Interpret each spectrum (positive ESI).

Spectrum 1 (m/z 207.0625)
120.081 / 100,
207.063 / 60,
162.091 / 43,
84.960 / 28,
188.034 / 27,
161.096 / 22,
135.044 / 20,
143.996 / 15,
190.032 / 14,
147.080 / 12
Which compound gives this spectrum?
No confident match or formula. Elutes at 130 s.

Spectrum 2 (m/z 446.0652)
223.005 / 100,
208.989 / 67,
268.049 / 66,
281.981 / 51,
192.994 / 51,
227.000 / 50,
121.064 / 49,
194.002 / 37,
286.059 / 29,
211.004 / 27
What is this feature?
Probably not a sample metabolite as such: iron adduct ion, FeC17H25NO7Cl+. (p = 0.58). Elutes at 131 s.

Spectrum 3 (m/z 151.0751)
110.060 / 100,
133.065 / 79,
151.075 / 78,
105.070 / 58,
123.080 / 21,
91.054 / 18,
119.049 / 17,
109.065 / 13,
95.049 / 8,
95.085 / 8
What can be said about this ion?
Composition C9H11O2+; not identified further. (p = 1.00). Elutes at 132 s.
Assigned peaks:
- 91.054: C7H7+ (loss of C2H4O2)
- 95.049: C6H7O+ (loss of C3H4O)
- 95.085: C7H11+ (loss of C2O2)
- 105.070: C8H9+ (loss of CH2O2)
- 109.065: C7H9O+ (loss of C2H2O)
- 119.049: C8H7O+ (loss of CH4O)
- 123.080: C8H11O+ (loss of CO)
- 133.065: C9H9O+ (loss of H2O)
- 151.075: precursor

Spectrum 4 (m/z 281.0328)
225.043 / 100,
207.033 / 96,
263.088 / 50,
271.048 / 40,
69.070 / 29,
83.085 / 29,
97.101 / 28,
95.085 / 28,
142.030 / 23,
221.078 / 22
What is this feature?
Reads as metal adduct ion. (p = 0.88). Elutes at 134 s.

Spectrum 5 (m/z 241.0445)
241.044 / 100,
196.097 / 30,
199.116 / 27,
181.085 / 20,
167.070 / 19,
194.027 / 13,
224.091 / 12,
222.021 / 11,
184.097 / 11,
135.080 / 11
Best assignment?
No annotation. Elutes at 135 s.

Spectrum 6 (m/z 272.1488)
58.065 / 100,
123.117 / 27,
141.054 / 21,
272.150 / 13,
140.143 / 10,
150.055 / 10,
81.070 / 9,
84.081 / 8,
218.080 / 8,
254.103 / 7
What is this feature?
Composition C13H22NO5+; not identified further. A better scan would help confirm this. (p = 0.93). Elutes at 137 s.
Assigned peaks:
- 58.065: C3H8N+
- 81.070: C6H9+
- 84.081: C5H10N+
- 123.117: C9H15+
- 140.143: C9H18N+
- 141.054: C7H9O3+
- 272.150: precursor

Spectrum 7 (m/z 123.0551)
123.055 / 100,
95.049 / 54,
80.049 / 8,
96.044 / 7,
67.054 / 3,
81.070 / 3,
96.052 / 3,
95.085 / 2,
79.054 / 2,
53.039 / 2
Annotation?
Composition C6H7N2O+; not identified further. Elutes at 138 s.

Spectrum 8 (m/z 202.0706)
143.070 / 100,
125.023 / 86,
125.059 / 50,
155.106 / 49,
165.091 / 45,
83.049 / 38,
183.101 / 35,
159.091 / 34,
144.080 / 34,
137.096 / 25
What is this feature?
Best ion formula, uncertain: C8H12NO5+. (p = 0.59). Elutes at 140 s.
Assigned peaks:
- 83.049: C5H7O+
- 125.023: C6H5O3+ (loss of C2H7NO2)
- 125.059: C7H9O2+ (loss of CH3NO3)
- 143.070: C7H11O3+ (loss of CHNO2)

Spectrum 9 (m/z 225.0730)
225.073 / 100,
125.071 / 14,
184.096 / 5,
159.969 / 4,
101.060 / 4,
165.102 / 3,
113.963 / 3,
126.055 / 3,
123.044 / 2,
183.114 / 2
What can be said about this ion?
Best ion formula, uncertain: C9H14NaO5+. Elutes at 140 s.

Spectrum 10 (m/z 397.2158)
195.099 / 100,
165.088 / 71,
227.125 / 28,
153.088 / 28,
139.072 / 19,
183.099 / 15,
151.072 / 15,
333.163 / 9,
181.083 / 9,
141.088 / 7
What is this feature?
Unknown. Elutes at 140 s.

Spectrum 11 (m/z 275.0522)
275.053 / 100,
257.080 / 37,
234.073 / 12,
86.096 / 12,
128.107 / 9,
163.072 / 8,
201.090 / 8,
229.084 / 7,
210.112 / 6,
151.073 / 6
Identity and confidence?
Unknown. Elutes at 140 s.

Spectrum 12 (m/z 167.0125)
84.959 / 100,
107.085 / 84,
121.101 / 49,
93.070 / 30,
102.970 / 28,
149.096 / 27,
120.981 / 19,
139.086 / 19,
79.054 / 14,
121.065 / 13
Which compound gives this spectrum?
Reads as inorganic or metal-containing ion. A better scan would help confirm this. (p = 0.78). Elutes at 141 s.

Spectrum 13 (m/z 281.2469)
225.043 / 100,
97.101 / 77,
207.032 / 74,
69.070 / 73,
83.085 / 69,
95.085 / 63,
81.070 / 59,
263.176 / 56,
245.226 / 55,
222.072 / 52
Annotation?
Composition C18H33O2+; not identified further. (p = 1.00). Elutes at 142 s.
Assigned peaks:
- 69.070: C5H9+
- 81.070: C6H9+
- 83.085: C6H11+
- 95.085: C7H11+
- 97.101: C7H13+
- 245.226: C18H29+ (loss of 2 H2O)

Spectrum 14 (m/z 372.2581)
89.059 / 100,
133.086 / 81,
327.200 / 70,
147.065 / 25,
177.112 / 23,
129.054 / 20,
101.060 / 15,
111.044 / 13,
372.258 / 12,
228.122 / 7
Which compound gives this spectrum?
Best ion formula, uncertain: C16H38NO8+. Likely class: Organooxygen compounds. A better scan would help confirm this. (p = 0.70). Elutes at 142 s.
Assigned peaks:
- 89.059: C4H9O2+
- 101.060: C5H9O2+
- 111.044: C6H7O2+
- 129.054: C6H9O3+
- 133.086: C6H13O3+
- 147.065: C6H11O4+
- 177.112: C8H17O4+
- 327.200: C14H31O8+ (loss of C2H7N)
- 372.258: precursor
Possible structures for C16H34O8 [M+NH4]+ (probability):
- CCOCCOCCOCCOCCOCCOCCOCCO: 0.30
- not listed: 0.70

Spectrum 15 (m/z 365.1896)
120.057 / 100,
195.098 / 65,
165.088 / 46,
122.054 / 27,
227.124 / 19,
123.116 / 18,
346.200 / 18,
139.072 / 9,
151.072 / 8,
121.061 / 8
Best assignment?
Best ion formula, uncertain: C17H31ClNO5+. The selected precursor is its M+1 isotope peak. Elutes at 144 s.

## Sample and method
Sample origin: Alternaria
MS platform: Q Exactive
Time: 3 weeks
Material: fungal culture extract
Extract: ethyl acetate
Method: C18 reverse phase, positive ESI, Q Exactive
Study: Chemical and Genetic Fungal Diversity
